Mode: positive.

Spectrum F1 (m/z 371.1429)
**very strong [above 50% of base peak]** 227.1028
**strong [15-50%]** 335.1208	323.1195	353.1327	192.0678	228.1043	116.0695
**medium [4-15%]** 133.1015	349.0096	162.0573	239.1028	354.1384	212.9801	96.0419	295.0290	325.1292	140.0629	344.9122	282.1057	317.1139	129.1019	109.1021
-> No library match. No formula scored well. Mass differences fit H2O to 353.1327, 2 H2O to 335.1208. Small ions: 133.1015 C10H13+, 116.0695 C5H10NO2+. Retention 0.8 min.

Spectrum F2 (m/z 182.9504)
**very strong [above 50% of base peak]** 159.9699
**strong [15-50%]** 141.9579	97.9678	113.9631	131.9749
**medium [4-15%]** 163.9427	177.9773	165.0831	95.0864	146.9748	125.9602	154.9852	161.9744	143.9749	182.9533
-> Reads as inorganic or metal-containing ion. Estimated probability 0.80. Retention 1.6 min.

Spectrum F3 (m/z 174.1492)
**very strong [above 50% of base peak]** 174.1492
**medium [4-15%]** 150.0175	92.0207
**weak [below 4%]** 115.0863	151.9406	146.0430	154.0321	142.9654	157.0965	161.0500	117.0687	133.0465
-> Tentative composition C9H20NO2+. Retention 0.6 min.

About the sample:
Organism: Homo sapiens
Instrument: maXis impact HD
Preparation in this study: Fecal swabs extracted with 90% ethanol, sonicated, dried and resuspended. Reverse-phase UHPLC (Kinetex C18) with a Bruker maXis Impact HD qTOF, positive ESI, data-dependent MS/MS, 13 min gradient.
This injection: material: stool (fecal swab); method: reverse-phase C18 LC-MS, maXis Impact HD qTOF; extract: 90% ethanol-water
Project: American Gut Phase 1 - Metabolomics
